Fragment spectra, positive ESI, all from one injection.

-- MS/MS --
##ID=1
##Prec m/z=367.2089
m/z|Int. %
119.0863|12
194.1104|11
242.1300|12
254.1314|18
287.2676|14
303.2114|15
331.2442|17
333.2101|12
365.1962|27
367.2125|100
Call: Tentative composition C20H31O6+. This scan alone may not settle the call. RT = 3.7 min

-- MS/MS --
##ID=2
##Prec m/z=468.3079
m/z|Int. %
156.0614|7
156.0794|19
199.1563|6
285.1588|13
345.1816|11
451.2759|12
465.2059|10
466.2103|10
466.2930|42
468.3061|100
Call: Tentative composition C24H42N3O6+. This scan alone may not settle the call. RT = 3.7 min

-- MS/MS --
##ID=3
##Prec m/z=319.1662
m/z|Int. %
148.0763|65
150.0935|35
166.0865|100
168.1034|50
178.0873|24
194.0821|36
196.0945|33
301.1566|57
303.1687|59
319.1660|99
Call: Ion C17H23N2O4+, likely [M+H]+ of C17H22N2O4; structure open. (p = 0.83). RT = 3.7 min.
Annotated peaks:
  319.1660: C17H23N2O4+ precursor
  301.1566: C17H21N2O3+ (loss of H2O)
  194.0821: C10H12NO3+ (loss of C7H11NO)
  178.0873: C10H12NO2+ (loss of C7H11NO2)
  168.1034: C9H14NO2+ (loss of C8H9NO2)
  166.0865: C9H12NO2+ (loss of C8H11NO2)
  148.0763: C9H10NO+ (loss of C8H13NO3)
Possible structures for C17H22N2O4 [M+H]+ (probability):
  CCc1c(Cc2[nH]c(C(=O)O)c(C)c2CC)[nH]c(C(=O)O)c1C, p=0.38
  other, p=0.62

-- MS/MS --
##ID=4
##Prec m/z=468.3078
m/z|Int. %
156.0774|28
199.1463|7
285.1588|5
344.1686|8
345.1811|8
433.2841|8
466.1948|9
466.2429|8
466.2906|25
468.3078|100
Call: Tentative composition C24H42N3O6+. This scan alone may not settle the call. RT = 3.7 min

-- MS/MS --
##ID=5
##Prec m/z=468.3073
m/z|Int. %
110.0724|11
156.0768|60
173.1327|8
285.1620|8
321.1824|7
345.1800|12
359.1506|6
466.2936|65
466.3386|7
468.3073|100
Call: Tentative composition C24H42N3O6+. This scan alone may not settle the call. RT = 3.7 min

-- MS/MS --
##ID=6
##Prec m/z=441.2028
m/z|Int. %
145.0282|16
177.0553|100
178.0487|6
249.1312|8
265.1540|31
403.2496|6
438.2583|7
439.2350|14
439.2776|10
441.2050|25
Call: [M+H]+ of C24H28N2O6; probably Diferuloyl putrescine, COc1cc(C=CC(=O)NCCCCNC(=O)C=Cc2ccc(O)c(OC)c2)ccc1O or a near isomer. Class: Cinnamic acids and derivatives. (p = 0.75). RT = 3.7 min.
Annotated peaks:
  441.2050: C24H29N2O6+ precursor
  265.1540: C14H21N2O3+ (loss of C10H8O3)
  178.0487: C9H8NO3+
  177.0553: C10H9O3+
  145.0282: C9H5O2+
Possible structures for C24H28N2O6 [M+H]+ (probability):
  Diferuloyl putrescine, COc1cc(C=CC(=O)NCCCCNC(=O)C=Cc2ccc(O)c(OC)c2)ccc1O, p=0.43
  COc1ccc(C=CC(=O)NCCCCNC(=O)C=Cc2ccc(OC)c(O)c2)cc1O, p=0.08
  other, p=0.49

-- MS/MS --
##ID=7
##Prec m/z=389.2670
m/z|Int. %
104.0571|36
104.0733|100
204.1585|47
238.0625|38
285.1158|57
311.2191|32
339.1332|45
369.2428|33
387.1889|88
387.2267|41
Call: Precursor loses C6H6 to 311.2191. RT = 3.7 min

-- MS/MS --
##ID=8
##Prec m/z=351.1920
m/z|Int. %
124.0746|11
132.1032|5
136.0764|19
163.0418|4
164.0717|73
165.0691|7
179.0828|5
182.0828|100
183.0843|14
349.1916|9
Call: Ion C18H27N2O5+, likely [M+H]+ of C18H26N2O5; structure open. This scan alone may not settle the call. (p = 0.77). RT = 3.7 min.
Annotated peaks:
  182.0828: C9H12NO3+ (loss of C9H15NO2)
  179.0828: C9H11N2O2+ (loss of C9H16O3)
  165.0691: C13H9+ (loss of C5H18N2O5)
  164.0717: C9H10NO2+ (loss of C9H17NO3)
  136.0764: C8H10NO+
  132.1032: C6H14NO2+
  124.0746: C7H10NO+
Possible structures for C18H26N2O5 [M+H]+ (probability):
  CN(C)c1ccc(C(=O)OCC(=O)NC2CCCCC(O)C2)cc1O (in silico), p=0.08
  CC(=O)c1c(C)[nH]c(C(=O)OC(C)C(=O)N2CC(C)OC(C)C2)c1C, p=0.04
  other, p=0.88

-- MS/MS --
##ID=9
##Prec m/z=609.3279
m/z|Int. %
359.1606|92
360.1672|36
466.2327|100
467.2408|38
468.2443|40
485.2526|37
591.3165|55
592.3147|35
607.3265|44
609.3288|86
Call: Ion C33H45N4O7+, likely [M+H]+ of C33H44N4O7; structure open. Class: Tetrapyrroles and derivatives. This scan alone may not settle the call. (p = 0.92). RT = 3.7 min.
Annotated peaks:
  609.3288: C33H45N4O7+ precursor
  591.3165: C33H43N4O6+ (loss of H2O)
  485.2526: C28H37O7+ (loss of C5H8N4)
  467.2408: C28H35O6+ (loss of C5H10N4O)
  466.2327: C26H32N3O5+ (loss of C7H13NO2)
  359.1606: C19H23N2O5+

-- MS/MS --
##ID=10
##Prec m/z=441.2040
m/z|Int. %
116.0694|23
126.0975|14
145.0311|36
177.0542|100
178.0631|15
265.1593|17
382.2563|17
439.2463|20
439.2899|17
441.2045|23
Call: [M+H]+ of C24H28N2O6; a weak lead is Diferuloyl putrescine, COc1cc(C=CC(=O)NCCCCNC(=O)C=Cc2ccc(O)c(OC)c2)ccc1O or something close to it. (p = 0.58). RT = 3.8 min.
Annotated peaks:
  441.2045: C24H29N2O6+ precursor
  265.1593: C19H21O+ (loss of C5H8N2O5)
  177.0542: C10H9O3+
  116.0694: C5H10NO2+
Possible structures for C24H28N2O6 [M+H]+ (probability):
  Diferuloyl putrescine, COc1cc(C=CC(=O)NCCCCNC(=O)C=Cc2ccc(O)c(OC)c2)ccc1O, p=0.43
  other, p=0.57

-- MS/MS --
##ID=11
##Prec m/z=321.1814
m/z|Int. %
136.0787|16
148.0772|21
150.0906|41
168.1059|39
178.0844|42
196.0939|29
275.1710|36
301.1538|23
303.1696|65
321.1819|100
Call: The ion is C17H25N2O4+. This scan alone may not settle the call. RT = 3.8 min

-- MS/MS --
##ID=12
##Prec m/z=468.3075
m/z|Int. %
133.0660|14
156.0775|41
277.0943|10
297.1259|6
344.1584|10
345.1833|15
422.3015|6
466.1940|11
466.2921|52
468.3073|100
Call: Tentative composition C24H42N3O6+. This scan alone may not settle the call. RT = 3.8 min

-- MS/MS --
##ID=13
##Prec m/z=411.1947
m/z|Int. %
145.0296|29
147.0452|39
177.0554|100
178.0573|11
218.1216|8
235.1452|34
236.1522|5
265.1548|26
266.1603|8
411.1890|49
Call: Tentatively COc1cc(C=CC(=O)NCCCCNC(=O)C=Cc2ccc(O)cc2)ccc1O (C23H26N2O5, [M+H]+). Class: Cinnamic acids and derivatives. (p = 0.69). RT = 3.8 min.
Annotated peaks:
  411.1890: C23H27N2O5+ precursor
  265.1548: C14H21N2O3+ (loss of C9H6O2)
  235.1452: C13H19N2O2+ (loss of C10H8O3)
  177.0554: C10H9O3+
  147.0452: C9H7O2+
  145.0296: C9H5O2+
Possible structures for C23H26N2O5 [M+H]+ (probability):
  COc1cc(C=CC(=O)NCCCCNC(=O)C=Cc2ccc(O)cc2)ccc1O, p=0.69
  Coumaroyl feruloylputrescine, COc1cc(C=CC(=O)N(CCCCN)C(=O)C=Cc2ccc(O)cc2)ccc1O, p=0.04
  other, p=0.27

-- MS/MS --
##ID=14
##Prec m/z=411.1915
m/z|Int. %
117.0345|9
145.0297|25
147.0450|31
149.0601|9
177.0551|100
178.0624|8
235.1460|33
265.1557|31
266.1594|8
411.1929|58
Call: [M+H]+ of C23H26N2O5, probably COc1cc(C=CC(=O)NCCCCNC(=O)C=Cc2ccc(O)cc2)ccc1O. Class: Cinnamic acids and derivatives. (p = 0.71). RT = 3.8 min.
Annotated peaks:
  411.1929: C23H27N2O5+ precursor
  265.1557: C14H21N2O3+ (loss of C9H6O2)
  235.1460: C13H19N2O2+ (loss of C10H8O3)
  177.0551: C10H9O3+ feruloyl acylium
  149.0601: C9H9O2+
  147.0450: C9H7O2+ coumaroyl acylium
  145.0297: C9H5O2+
  117.0345: C8H5O+
Possible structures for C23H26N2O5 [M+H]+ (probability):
  COc1cc(C=CC(=O)NCCCCNC(=O)C=Cc2ccc(O)cc2)ccc1O, p=0.71
  Coumaroyl feruloylputrescine, COc1cc(C=CC(=O)N(CCCCN)C(=O)C=Cc2ccc(O)cc2)ccc1O, p=0.04
  other, p=0.25

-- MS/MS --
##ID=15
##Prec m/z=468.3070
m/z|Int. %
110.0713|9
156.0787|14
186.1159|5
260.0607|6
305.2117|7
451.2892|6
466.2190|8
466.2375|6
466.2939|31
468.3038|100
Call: Tentative composition C24H42N3O6+. This scan alone may not settle the call. RT = 3.8 min

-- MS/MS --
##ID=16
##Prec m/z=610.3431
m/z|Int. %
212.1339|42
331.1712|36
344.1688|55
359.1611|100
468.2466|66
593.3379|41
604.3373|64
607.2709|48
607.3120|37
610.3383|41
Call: Unassigned. RT = 3.8 min

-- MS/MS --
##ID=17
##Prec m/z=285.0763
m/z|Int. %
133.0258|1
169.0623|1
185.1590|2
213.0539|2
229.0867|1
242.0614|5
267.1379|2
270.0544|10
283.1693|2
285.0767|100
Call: The ion is C16H13O5+. RT = 3.8 min

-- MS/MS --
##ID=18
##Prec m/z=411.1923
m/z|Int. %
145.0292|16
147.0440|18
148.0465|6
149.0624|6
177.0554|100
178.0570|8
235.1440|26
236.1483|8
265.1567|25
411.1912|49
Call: [M+H]+ of C23H26N2O5, probably COc1cc(C=CC(=O)NCCCCNC(=O)C=Cc2ccc(O)cc2)ccc1O. Class: Cinnamic acids and derivatives. (p = 0.70). RT = 3.8 min.
Annotated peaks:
  411.1912: C23H27N2O5+ precursor
  265.1567: C14H21N2O3+ (loss of C9H6O2)
  235.1440: C13H19N2O2+ (loss of C10H8O3)
  177.0554: C10H9O3+ feruloyl acylium
  147.0440: C9H7O2+ coumaroyl acylium
  145.0292: C9H5O2+
Possible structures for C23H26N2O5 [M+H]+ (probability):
  COc1cc(C=CC(=O)NCCCCNC(=O)C=Cc2ccc(O)cc2)ccc1O, p=0.70
  Coumaroyl feruloylputrescine, COc1cc(C=CC(=O)N(CCCCN)C(=O)C=Cc2ccc(O)cc2)ccc1O, p=0.04
  other, p=0.26

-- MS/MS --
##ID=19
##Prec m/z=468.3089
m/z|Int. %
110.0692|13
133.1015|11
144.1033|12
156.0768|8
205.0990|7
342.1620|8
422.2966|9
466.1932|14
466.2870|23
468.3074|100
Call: Tentative composition C24H42N3O6+. This scan alone may not settle the call. RT = 3.8 min

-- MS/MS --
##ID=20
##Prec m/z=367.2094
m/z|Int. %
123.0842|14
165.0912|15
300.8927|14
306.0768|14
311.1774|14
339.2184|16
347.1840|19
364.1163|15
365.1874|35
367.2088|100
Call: Tentative composition C20H31O6+. This scan alone may not settle the call. RT = 3.8 min

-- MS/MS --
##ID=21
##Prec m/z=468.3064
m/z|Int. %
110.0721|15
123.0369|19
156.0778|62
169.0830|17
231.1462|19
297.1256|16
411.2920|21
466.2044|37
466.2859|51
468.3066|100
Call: Tentative composition C24H42N3O6+. This scan alone may not settle the call. RT = 3.8 min

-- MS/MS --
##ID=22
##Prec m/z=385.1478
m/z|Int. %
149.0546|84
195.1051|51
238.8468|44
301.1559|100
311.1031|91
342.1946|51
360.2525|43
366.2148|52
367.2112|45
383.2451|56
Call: Tentative composition C16H26NaO9+. This scan alone may not settle the call. RT = 3.8 min

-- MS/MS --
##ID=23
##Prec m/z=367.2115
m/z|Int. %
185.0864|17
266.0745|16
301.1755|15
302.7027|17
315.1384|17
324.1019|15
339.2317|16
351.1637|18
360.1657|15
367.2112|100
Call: Tentative composition C20H31O6+. This ion alone may not settle the call. Some main peaks are unassigned, so the spectrum may be mixed. RT = 3.8 min

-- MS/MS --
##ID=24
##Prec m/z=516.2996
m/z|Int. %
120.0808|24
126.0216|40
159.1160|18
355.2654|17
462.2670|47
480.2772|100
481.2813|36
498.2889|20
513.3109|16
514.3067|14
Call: [M+H]+ of C26H45NO7S; a weak lead is taurohyocholic acid, CC(CCC(=O)NCCS(=O)(=O)O)C1CCC2C3C(O)C(O)C4CC(O)CCC4(C)C3CCC12C or something close to it. Class: Steroids and steroid derivatives. (p = 0.54). RT = 3.9 min.
Annotated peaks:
  498.2889: C26H44NO6S+ (loss of H2O)
  480.2772: C26H42NO5S+ (loss of 2 H2O)
  462.2670: C26H40NO4S+ (loss of 3 H2O)
  159.1160: C12H15+
  126.0216: C2H8NO3S+
  120.0808: C8H10N+
Possible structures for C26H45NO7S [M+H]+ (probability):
  taurohyocholic acid, CC(CCC(=O)NCCS(=O)(=O)O)C1CCC2C3C(O)C(O)C4CC(O)CCC4(C)C3CCC12C, p=0.07
  CC(CCC(=O)NCCS(=O)(=O)O)C1CCC2C3(O)CCC4CC(O)CCC4(C)C3CC(O)C12C, p=0.07
  other, p=0.86

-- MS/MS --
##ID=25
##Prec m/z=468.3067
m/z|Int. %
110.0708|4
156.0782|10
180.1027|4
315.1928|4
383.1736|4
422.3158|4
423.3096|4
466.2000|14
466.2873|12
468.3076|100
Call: Tentative composition C24H42N3O6+. This scan alone may not settle the call. RT = 3.9 min

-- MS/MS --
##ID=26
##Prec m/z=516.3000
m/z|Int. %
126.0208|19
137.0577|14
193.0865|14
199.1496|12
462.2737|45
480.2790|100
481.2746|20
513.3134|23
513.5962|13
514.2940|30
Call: The ion is C26H46NO7S+. RT = 3.9 min

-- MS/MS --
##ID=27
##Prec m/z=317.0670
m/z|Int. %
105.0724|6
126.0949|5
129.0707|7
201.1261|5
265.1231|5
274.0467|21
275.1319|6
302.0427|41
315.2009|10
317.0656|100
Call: Tentative composition C16H13O7+. RT = 4.0 min

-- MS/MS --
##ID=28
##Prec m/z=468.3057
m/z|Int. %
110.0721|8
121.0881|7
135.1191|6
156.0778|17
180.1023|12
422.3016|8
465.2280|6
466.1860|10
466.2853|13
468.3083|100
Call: Tentative composition C24H42N3O6+. This scan alone may not settle the call. (p = 0.79). RT = 4.0 min.
Annotated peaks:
  468.3083: C24H42N3O6+ precursor
  422.3016: C23H40N3O4+ (loss of CH2O2)
  180.1023: C10H14NO2+
  156.0778: C6H10N3O2+
  110.0721: C5H8N3+

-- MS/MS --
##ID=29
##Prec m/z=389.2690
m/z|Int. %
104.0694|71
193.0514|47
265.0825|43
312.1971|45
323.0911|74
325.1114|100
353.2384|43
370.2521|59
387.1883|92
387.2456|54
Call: Small ions: 104.0694 C4H10NO2+. RT = 4.0 min

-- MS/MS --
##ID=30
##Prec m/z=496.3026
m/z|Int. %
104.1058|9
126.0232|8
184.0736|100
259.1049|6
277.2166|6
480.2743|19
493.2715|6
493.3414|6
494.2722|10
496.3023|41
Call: Ion C23H47NO8P+, likely [M+H]+ of C23H46NO8P; structure open. Class: Glycerophospholipids. (p = 0.73). RT = 4.0 min.
Annotated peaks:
  496.3023: C23H47NO8P+ precursor
  480.2743: C22H43NO8P+ (loss of CH4)
  184.0736: C5H15NO4P+
  104.1058: C5H14NO+

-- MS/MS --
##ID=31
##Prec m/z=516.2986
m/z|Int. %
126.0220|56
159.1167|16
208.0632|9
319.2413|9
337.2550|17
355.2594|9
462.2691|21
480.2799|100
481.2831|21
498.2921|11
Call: Tentatively taurohyocholic acid, CC(CCC(=O)NCCS(=O)(=O)O)C1CCC2C3C(O)C(O)C4CC(O)CCC4(C)C3CCC12C (C26H45NO7S, [M+H]+). Class: Steroids and steroid derivatives. (p = 0.55). RT = 4.0 min.
Annotated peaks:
  498.2921: C26H44NO6S+ (loss of H2O)
  480.2799: C26H42NO5S+ (loss of 2 H2O)
  462.2691: C26H40NO4S+ (loss of 3 H2O)
  319.2413: C24H31+ (loss of C2H15NO7S)
  208.0632: C7H14NO4S+
  159.1167: C12H15+
  126.0220: C2H8NO3S+
Possible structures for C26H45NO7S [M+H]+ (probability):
  taurohyocholic acid, CC(CCC(=O)NCCS(=O)(=O)O)C1CCC2C3C(O)C(O)C4CC(O)CCC4(C)C3CCC12C, p=0.55
  CC(CCC(=O)NCCS(=O)(=O)O)C1CCC2C3CC(O)C4CC(O)CCC4(C)C3CC(O)C12C, p=0.07
  CC(CCC(=O)NCCS(=O)(=O)O)C1CCC2C3(O)CCC4CC(O)CCC4(C)C3CC(O)C12C, p=0.05
  other, p=0.33

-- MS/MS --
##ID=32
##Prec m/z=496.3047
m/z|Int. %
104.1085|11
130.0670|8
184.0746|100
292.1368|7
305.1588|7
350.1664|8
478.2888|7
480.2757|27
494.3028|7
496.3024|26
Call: Tentative composition C23H47NO8P+. Class: Glycerophospholipids. (p = 0.61). RT = 4.0 min.
Annotated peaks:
  496.3024: C23H47NO8P+ precursor
  480.2757: C22H43NO8P+ (loss of CH4)
  104.1085: C5H14NO+

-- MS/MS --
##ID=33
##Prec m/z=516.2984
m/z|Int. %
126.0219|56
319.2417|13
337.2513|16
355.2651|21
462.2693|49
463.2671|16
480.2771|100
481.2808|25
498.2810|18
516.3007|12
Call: Tentatively taurohyocholic acid, CC(CCC(=O)NCCS(=O)(=O)O)C1CCC2C3C(O)C(O)C4CC(O)CCC4(C)C3CCC12C (C26H45NO7S, [M+H]+). Class: Steroids and steroid derivatives. (p = 0.53). RT = 4.0 min.
Annotated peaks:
  516.3007: C26H46NO7S+ precursor
  480.2771: C26H42NO5S+ (loss of 2 H2O)
  462.2693: C26H40NO4S+ (loss of 3 H2O)
  337.2513: C24H33O+ (loss of C2H13NO6S)
  319.2417: C24H31+ (loss of C2H15NO7S)
  126.0219: C2H8NO3S+
Possible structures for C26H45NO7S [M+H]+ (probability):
  taurohyocholic acid, CC(CCC(=O)NCCS(=O)(=O)O)C1CCC2C3C(O)C(O)C4CC(O)CCC4(C)C3CCC12C, p=0.53
  CC(CCC(=O)NCCS(=O)(=O)O)C1CCC2C3CC(O)C4CC(O)CCC4(C)C3CC(O)C12C, p=0.07
  CC(CCC(=O)NCCS(=O)(=O)O)C1CCC2C3(O)CCC4CC(O)CCC4(C)C3CC(O)C12C, p=0.05
  other, p=0.35

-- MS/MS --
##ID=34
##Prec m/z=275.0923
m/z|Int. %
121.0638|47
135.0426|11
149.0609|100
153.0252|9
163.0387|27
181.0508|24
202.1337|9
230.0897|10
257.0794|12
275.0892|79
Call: Ion C15H15O5+, likely [M+H]+ of C15H14O5; structure open. (p = 0.79). RT = 4.0 min.
Annotated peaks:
  275.0892: C15H15O5+ precursor
  257.0794: C15H13O4+ (loss of H2O)
  181.0508: C9H9O4+ (loss of C6H6O)
  163.0387: C9H7O3+ (loss of C6H8O2)
  149.0609: C9H9O2+ (loss of C6H6O3)
  121.0638: C8H9O+ (loss of C7H6O4)

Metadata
Sample origin: Mus musculus
Instrument: maXis
Preparation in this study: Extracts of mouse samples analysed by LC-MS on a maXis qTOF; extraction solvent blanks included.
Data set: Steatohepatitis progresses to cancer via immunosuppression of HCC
Keywords: HCC, NAFLD, NASH
